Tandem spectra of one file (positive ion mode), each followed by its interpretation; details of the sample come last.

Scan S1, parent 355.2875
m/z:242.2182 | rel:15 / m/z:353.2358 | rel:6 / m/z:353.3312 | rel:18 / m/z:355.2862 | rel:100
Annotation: Tentative composition C21H39O4+. This scan alone may not settle the call. Eluted at 9.5 min.

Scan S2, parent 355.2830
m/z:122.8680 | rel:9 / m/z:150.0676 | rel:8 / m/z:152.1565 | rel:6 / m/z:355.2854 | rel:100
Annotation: Tentative composition C21H39O4+. This scan alone may not settle the call. (p = 0.71). Eluted at 9.2 min.

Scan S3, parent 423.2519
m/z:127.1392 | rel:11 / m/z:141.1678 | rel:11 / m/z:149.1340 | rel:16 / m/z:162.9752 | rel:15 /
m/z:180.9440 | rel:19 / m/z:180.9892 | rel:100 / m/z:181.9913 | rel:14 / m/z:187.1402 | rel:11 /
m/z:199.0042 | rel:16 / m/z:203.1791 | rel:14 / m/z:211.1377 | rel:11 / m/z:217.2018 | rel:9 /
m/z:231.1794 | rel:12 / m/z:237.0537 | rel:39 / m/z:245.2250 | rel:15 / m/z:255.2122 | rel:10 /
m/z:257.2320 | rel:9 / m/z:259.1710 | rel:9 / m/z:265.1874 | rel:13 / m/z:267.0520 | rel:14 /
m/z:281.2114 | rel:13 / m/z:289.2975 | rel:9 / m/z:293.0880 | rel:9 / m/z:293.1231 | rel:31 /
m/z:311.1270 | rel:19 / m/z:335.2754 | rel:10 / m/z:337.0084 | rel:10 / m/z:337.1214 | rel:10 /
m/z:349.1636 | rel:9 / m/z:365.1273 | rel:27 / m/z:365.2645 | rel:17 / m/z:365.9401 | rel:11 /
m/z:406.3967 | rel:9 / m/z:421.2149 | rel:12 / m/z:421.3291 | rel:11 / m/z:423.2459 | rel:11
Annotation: Tentative composition C20H40O7P+. This scan alone may not settle the call. Eluted at 9.3 min.

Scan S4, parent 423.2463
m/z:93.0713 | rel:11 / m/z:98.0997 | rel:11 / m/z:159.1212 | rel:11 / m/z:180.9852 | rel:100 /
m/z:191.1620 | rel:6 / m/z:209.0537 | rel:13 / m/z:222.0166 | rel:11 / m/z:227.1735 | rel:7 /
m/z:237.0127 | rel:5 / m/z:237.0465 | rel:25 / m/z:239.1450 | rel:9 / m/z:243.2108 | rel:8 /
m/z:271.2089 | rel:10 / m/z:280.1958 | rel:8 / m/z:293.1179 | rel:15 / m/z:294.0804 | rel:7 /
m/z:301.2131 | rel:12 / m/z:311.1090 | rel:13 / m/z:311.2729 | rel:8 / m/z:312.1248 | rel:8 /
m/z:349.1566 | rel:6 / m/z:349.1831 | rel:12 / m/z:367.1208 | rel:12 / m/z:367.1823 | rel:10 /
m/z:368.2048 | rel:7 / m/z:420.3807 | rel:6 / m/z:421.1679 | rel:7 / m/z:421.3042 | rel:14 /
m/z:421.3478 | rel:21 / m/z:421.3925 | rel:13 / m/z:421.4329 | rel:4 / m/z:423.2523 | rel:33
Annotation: Tentative composition C20H40O7P+. This scan alone may not settle the call. Eluted at 9.1 min.

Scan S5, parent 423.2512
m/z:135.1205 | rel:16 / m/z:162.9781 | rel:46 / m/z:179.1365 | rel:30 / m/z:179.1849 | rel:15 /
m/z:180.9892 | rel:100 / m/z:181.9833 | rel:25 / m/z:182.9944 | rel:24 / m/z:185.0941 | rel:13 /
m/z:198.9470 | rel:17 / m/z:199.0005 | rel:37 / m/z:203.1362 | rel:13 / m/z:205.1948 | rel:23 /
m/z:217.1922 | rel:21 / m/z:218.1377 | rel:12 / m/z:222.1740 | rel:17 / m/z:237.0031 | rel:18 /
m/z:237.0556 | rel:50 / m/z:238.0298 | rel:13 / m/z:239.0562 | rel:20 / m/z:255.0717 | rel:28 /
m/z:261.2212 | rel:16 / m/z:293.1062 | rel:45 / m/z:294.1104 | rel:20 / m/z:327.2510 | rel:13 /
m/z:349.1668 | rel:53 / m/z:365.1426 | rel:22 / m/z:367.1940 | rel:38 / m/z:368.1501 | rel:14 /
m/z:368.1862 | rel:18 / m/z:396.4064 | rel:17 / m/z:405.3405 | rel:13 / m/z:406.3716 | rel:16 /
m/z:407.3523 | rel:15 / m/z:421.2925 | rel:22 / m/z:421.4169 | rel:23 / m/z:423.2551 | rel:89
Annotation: Tentative composition C20H40O7P+. This scan alone may not settle the call. Some main peaks are unassigned, so the spectrum may be mixed. Eluted at 9.2 min.

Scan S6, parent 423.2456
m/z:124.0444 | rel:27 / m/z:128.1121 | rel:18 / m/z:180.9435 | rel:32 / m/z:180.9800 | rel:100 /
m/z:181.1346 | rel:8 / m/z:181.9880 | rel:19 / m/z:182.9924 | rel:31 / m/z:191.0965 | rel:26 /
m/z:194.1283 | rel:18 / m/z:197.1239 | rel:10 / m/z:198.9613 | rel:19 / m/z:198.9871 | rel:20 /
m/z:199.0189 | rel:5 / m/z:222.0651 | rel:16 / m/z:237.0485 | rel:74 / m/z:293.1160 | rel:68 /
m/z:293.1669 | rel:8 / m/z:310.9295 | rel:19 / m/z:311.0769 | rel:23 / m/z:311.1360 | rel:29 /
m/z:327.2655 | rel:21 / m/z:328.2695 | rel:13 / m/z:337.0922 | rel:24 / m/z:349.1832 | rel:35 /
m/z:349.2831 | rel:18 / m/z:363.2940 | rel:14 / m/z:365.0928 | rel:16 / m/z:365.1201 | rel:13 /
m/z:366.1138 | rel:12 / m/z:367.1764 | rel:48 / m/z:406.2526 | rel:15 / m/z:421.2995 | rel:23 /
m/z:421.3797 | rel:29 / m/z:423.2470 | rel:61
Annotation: Tentative composition C20H40O7P+. This scan alone may not settle the call. Some main peaks are unassigned, so the spectrum may be mixed. Eluted at 9.5 min.

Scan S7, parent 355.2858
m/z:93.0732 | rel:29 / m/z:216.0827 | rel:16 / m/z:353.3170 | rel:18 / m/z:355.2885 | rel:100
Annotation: Tentative composition C21H39O4+. This scan alone may not settle the call. Eluted at 9.4 min.

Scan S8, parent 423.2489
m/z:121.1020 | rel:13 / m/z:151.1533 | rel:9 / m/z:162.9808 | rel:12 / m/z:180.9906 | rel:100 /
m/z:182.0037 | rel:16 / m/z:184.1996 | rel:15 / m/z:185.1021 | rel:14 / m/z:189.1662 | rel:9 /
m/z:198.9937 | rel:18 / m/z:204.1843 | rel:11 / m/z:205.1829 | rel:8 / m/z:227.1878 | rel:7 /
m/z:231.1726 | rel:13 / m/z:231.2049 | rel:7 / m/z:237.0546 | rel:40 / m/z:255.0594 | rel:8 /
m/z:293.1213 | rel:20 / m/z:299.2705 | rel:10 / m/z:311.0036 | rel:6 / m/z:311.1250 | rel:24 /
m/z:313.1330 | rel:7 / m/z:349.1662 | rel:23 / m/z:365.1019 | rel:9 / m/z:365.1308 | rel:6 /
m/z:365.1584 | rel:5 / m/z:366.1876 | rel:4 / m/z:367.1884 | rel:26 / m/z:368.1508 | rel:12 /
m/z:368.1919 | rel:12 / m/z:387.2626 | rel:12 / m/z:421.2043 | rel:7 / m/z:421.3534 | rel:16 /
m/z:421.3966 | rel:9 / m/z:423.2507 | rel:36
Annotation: Likely formula C20H39O7P ([M+H]+, ion C20H40O7P+). (p = 0.73). Eluted at 9.3 min.
Structure candidates for C20H39O7P [M+H]+, most likely first: dibutyl 2-dibutoxyphosphorylbutanedioate, CCCCOC(=O)CC(C(=O)OCCCC)P(=O)(OCCCC)OCCCC 0.38; something else 0.62
Peak formulas, by exact mass: 121.1020 C9H13+; 162.9808 C4H4O5P+; 180.9906 C4H6O6P+; 231.1726 C16H23O+ loss of C4H17O6P; 237.0546 C8H14O6P+ loss of C12H26O; 311.1250 C12H24O7P+ loss of C8H16; 367.1884 C16H32O7P+ loss of C4H8; 423.2507 C20H40O7P+ (precursor)

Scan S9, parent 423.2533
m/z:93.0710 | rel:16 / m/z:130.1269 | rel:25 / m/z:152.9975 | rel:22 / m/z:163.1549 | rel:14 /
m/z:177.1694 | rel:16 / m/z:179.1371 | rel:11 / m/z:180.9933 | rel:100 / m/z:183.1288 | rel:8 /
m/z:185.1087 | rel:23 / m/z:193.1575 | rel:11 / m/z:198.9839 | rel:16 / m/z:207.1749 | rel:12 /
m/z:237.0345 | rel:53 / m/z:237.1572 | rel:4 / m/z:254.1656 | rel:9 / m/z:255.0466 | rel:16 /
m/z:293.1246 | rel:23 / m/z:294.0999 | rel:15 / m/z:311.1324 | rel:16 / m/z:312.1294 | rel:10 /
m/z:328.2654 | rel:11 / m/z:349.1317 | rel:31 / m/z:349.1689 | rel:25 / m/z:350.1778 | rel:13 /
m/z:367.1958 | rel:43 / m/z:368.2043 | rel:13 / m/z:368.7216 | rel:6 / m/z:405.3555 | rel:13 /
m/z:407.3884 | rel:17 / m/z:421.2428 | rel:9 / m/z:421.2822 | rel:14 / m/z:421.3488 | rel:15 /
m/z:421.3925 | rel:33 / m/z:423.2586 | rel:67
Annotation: By mass alone: 163.1549 C6H19N4O+, 93.0710 C7H9+. Eluted at 9.3 min.

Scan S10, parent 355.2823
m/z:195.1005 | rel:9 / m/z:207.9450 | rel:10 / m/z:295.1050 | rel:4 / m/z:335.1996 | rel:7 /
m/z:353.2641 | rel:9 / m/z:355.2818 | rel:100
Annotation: Tentative composition C21H39O4+. This scan alone may not settle the call. Eluted at 9.1 min.

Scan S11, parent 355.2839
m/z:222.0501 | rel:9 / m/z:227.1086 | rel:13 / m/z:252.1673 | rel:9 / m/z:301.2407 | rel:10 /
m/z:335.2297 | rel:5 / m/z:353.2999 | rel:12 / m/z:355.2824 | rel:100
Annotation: Tentative composition C21H39O4+. This scan alone may not settle the call. Eluted at 9.3 min.

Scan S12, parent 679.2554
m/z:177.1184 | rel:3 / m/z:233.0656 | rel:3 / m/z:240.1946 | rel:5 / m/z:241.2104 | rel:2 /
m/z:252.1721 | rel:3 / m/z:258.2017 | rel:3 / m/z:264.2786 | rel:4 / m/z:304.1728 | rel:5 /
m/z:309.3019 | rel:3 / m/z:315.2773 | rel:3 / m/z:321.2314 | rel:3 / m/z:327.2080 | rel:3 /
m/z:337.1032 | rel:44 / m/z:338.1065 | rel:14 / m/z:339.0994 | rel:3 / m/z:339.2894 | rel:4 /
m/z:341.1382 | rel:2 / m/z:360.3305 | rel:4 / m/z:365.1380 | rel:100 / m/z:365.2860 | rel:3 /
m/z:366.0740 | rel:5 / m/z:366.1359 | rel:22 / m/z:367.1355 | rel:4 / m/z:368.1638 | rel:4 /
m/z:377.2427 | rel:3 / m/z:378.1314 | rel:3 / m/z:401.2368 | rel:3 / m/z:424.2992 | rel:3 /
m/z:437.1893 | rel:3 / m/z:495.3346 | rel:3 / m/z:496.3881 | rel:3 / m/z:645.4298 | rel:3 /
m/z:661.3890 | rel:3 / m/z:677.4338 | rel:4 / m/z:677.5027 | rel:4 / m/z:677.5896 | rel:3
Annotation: No confident match or formula. Eluted at 9.2 min.

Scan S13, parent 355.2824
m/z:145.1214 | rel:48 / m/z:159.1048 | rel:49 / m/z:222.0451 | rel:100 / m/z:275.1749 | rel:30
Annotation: Tentative composition C21H39O4+. This scan alone may not settle the call. Eluted at 9.1 min.

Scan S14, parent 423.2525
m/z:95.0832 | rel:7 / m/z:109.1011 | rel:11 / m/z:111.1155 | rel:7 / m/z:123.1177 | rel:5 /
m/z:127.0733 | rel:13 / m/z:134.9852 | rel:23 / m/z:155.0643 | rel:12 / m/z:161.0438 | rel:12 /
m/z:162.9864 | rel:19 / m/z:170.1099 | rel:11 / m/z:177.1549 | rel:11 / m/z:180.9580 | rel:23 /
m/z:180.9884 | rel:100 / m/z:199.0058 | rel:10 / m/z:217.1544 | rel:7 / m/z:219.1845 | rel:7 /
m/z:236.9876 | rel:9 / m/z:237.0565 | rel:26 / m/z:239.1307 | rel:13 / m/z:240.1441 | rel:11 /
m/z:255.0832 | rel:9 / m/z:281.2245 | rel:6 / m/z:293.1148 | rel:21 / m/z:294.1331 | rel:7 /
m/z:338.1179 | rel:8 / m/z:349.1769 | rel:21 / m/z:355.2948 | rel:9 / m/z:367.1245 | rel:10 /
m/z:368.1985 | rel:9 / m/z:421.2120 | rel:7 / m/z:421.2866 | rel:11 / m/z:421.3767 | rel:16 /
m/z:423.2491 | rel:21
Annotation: Tentative composition C20H40O7P+. This scan alone may not settle the call. (p = 0.71). Eluted at 9.2 min.
Structure candidates for C20H39O7P [M+H]+, most likely first: dibutyl 2-dibutoxyphosphorylbutanedioate, CCCCOC(=O)CC(C(=O)OCCCC)P(=O)(OCCCC)OCCCC 0.24; something else 0.76
Peak formulas, by exact mass: 109.1011 C8H13+; 111.1155 C8H15+; 123.1177 C9H15+; 134.9852 C3H4O4P+; 180.9884 C4H6O6P+; 281.2245 C14H34O3P+ loss of C6H6O4; 293.1148 C12H22O6P+ loss of C8H18O; 349.1769 C16H30O6P+ loss of C4H10O; 423.2491 C20H40O7P+ (precursor)

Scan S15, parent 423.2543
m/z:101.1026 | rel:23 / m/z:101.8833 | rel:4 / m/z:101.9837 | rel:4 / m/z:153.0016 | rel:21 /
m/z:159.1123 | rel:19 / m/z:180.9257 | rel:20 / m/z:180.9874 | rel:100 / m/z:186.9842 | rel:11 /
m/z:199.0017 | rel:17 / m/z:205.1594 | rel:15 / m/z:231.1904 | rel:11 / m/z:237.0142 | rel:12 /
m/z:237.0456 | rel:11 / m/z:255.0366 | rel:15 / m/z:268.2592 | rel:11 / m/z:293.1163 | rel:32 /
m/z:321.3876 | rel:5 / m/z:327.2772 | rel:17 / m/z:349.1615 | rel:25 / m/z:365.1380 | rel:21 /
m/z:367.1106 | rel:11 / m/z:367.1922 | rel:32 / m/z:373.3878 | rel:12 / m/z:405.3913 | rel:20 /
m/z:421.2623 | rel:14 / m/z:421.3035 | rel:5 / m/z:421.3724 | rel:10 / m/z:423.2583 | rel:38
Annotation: Tentative composition C20H40O7P+. This scan alone may not settle the call. Some main peaks are unassigned, so the spectrum may be mixed. Eluted at 9.4 min.

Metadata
Organism or sample type: Homo sapiens
MS platform: maXis
Sample: extract: 80% methanol; method: reverse phase C18, positive ESI, maXis II; material: skin swab; treatment: decomposition of donor body outdoors; clinical group: deceased
Title: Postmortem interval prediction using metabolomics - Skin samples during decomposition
